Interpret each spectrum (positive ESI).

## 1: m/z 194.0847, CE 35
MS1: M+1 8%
58.0660 5 C3H8N+ loss of C4H8O3S
59.0499 2
70.0659 1
71.0737 7
72.0815 66 C4H10N+ loss of C3H6O3S
123.0113 21 C3H7O3S+ loss of C4H9N
135.0442 22
141.0217 4
147.0805 3
194.0847 100 precursor
Result: Best ion formula, uncertain: C7H16NO3S+. Retention time: 9.5 min.

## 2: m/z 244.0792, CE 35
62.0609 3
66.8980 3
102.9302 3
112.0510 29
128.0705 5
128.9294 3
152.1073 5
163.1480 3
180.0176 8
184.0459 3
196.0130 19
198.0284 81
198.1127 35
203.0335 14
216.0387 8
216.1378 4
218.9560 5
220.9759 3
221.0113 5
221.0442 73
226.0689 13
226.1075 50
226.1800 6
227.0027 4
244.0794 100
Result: Composition C8H15NNaO6+; not identified further. This ion alone may not settle the call. Much of the strong signal is not assigned to this ion. The spectrum may be mixed. Retention time: 9.5 min.

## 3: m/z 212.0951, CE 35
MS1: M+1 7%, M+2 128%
58.0659 1 C3H8N+ loss of C4H10O4S
59.0499 1 C3H7O+ loss of C4H11NO3S
72.0815 5 C4H10N+ loss of C3H8O4S
88.0762 1 C4H10NO+ loss of C3H8O3S
90.0919 10 C4H12NO+ loss of C3H6O3S
123.0113 8 C3H7O3S+ loss of C4H11NO
168.0690 4 C5H14NO3S+ loss of C2H4O
212.0951 100 precursor
Result: Composition C7H18NO4S+; not identified further. Class: Organic sulfonic acids and derivatives. Retention time: 9.5 min.
Candidates for C7H17NO4S [M+H]+, with the chance of each: C[N+](C)(CCO)CCCS(=O)(=O)[O-]: 0.30 | something else: 0.70

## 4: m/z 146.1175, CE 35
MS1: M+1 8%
60.0816 6 C3H10N+ loss of C4H6O2
87.0447 100 C4H7O2+ loss of C3H9N
146.1176 17 precursor
Result: Tentatively Acetylcholine, CC(=O)OCC[N+](C)(C)C or a related isomer (C7H16NO2, [M]+). Class: Organonitrogen compounds. Retention time: 9.5 min.
Candidates for C7H16NO2 [M]+, with the chance of each: Acetylcholine, CC(=O)OCC[N+](C)(C)C: 0.50 | Deoxycarnitine, C[N+](C)(C)CCCC(=O)O: 0.05 | something else: 0.45

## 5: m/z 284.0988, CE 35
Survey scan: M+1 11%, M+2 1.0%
152.0567 100 C5H6N5O+ loss of C5H8O4
Result: Tentatively Guanosine, Nc1nc2c(ncn2C2OC(CO)C(O)C2O)c(=O)[nH]1 or a related isomer (C10H13N5O5, [M+H]+). Class: Purine nucleosides. Retention time: 9.6 min.
Candidates for C10H13N5O5 [M+H]+, with the chance of each: Guanosine, Nc1nc2c(ncn2C2OC(CO)C(O)C2O)c(=O)[nH]1: 0.21 | something else: 0.79

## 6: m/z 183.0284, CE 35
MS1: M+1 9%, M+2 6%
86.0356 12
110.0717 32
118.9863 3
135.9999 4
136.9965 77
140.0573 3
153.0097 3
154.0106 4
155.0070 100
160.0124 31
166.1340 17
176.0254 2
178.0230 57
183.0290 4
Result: No confident match or formula. Retention time: 9.6 min.

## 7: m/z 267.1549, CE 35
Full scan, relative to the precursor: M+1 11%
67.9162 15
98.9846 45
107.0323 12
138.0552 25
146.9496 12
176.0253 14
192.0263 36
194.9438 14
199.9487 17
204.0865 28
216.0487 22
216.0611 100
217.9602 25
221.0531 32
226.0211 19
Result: Composition C10H23N2O6+; not identified further. A better scan would help confirm this. Much of the strong signal is not assigned to this ion. Retention time: 9.7 min.

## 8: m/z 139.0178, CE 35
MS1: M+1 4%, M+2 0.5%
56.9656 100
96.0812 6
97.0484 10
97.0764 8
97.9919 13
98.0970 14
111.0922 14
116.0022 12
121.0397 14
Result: Likely calcium adduct ion: CaC4H7N2O+. A better scan would help confirm this. Retention time: 9.7 min.

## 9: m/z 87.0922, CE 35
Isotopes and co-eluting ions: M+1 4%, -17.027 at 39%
53.0394 3
58.0659 3
70.0659 100 C4H8N+ loss of NH3
87.0923 24 precursor
Result: Ion C4H11N2+, likely [M+H]+ of C4H10N2; structure open. Retention time: 9.7 min.
Candidates for C4H10N2 [M+H]+, with the chance of each: 2-methylprop-1-ene-1,1-diamine, CC(C)=C(N)N: 0.11 | 1-imino-2-methylpropan-2-amine, CC(C)(N)C=N: 0.04 | but-3-ene-1,1-diamine, C=CCC(N)N: 0.04 | 2-(methylideneamino)propan-2-amine, C=NC(C)(C)N: 0.04 | pyrrolidin-3-amine, NC1CCNC1: 0.03 | something else: 0.74

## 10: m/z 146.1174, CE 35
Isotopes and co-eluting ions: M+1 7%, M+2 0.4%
60.0815 7 C3H10N+ loss of C4H6O2
87.0446 100 C4H7O2+ loss of C3H9N
146.1176 21 precursor
Result: Composition C7H16NO2+; not identified further. Retention time: 9.7 min.
Candidates for C7H16NO2 [M]+, with the chance of each: Deoxycarnitine, C[N+](C)(C)CCCC(=O)O: 0.41 | Acetylcholine, CC(=O)OCC[N+](C)(C)C: 0.32 | something else: 0.27

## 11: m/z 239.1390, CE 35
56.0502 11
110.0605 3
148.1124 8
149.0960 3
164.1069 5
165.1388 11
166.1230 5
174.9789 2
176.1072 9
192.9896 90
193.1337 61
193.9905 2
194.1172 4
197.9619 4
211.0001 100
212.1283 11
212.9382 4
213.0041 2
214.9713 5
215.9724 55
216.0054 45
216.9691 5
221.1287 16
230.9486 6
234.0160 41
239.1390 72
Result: Composition C12H19N2O3+; not identified further. A better scan would help confirm this. Much of the strong signal is not assigned to this ion. The spectrum may be mixed. Retention time: 9.7 min.

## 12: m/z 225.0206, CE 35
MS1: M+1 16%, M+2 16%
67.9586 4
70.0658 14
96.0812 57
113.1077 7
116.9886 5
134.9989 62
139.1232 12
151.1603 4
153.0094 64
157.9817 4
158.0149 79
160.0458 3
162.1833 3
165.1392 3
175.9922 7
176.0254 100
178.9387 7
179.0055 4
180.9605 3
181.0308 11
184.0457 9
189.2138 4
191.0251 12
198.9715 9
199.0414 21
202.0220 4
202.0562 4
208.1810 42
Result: Neutral losses: CO2 to 181.0308. Retention time: 9.8 min.

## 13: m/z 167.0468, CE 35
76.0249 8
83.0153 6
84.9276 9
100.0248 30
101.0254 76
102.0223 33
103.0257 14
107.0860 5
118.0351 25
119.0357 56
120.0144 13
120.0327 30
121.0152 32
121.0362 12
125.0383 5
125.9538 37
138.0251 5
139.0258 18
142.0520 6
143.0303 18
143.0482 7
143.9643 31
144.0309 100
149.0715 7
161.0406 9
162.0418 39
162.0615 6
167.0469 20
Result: Best ion formula, uncertain: C7H12KO2+. This ion alone may not settle the call. Much of the strong signal is not assigned to this ion. The spectrum may be mixed. Retention time: 9.8 min.

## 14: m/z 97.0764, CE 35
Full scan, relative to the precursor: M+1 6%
56.0503 14 C3H6N+ loss of C2H3N
56.9656 2
68.0502 90 C4H6N+ loss of CH3N
70.0658 4 C4H8N+ loss of HCN
97.0765 100 precursor
Result: Best ion formula, uncertain: C5H9N2+. Retention time: 9.9 min.
Candidates for C5H8N2 [M+H]+, with the chance of each: 3,5-Dimethylpyrazole, Cc1cc(C)[nH]n1: 0.14 | something else: 0.86

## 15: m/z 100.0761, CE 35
55.0550 2 C4H7+ loss of CH3NO
56.9656 1
57.0707 1 C4H9+ loss of HNCO
58.0295 2 C2H4NO+ loss of C3H6
58.0659 1 C3H8N+ loss of C2H2O
58.9615 1
63.0412 1
63.0832 1
69.0342 2 C4H5O+ loss of CH5N
72.0451 6 C3H6NO+ loss of C2H4
72.0814 2 C4H10N+ loss of CO
82.0657 2 C5H8N+ loss of H2O
83.0246 1
83.0497 1 C5H7O+ loss of NH3
83.0862 4
98.0606 1
100.0761 100 precursor
Result: Ion C5H10NO+, likely [M+H]+ of C5H9NO; structure open. Retention time: 9.9 min.
Candidates for C5H9NO [M+H]+, with the chance of each: Butyl isocyanate, CCCCN=C=O: 0.16 | 4-ethylazetidin-2-one, CCC1CC(=O)N1: 0.07 | something else: 0.77

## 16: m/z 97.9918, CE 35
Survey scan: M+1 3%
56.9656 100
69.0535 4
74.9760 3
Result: Likely inorganic or metal-containing ion. Retention time: 9.9 min.

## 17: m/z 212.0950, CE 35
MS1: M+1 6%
58.0659 1 C3H8N+ loss of C4H10O4S
59.0499 1 C3H7O+ loss of C4H11NO3S
72.0815 7 C4H10N+ loss of C3H8O4S
88.0761 1 C4H10NO+ loss of C3H8O3S
90.0919 13 C4H12NO+ loss of C3H6O3S
123.0112 11 C3H7O3S+ loss of C4H11NO
141.0216 1 C3H9O4S+ loss of C4H9N
168.0690 4 C5H14NO3S+ loss of C2H4O
212.0950 100 precursor
Result: Composition C7H18NO4S+; not identified further. Class: Organic sulfonic acids and derivatives. Retention time: 9.9 min.
Candidates for C7H17NO4S [M+H]+, with the chance of each: C[N+](C)(CCO)CCCS(=O)(=O)[O-]: 0.30 | something else: 0.70

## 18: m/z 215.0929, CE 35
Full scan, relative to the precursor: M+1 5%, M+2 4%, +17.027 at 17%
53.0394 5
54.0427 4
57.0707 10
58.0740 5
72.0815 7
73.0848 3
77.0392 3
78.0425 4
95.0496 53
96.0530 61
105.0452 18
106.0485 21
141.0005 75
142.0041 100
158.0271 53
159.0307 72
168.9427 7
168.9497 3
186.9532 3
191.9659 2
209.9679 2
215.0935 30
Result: Neutral losses: C4H8 to 159.0307. Fragments with one fitting formula: 105.0452 C6H5N2+, 95.0496 C6H7O+. Retention time: 9.9 min.

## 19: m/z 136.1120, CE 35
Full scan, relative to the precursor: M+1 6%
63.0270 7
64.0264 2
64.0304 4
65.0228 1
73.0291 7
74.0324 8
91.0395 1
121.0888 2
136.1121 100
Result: Best ion formula, uncertain: C9H14N+. Retention time: 9.9 min.

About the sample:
Instrument: Q Exactive
Study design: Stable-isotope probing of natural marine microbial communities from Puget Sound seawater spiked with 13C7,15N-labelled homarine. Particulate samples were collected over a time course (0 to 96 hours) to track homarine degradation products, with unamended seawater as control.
Material: standard mix of compounds in water
Run type: standard
Method: HILIC positive mode DDA
This injection: chromatography: HILIC; SeQuant ZIC- pHILIC (150 x 2.1mm,5um); sample source: Standards
Title: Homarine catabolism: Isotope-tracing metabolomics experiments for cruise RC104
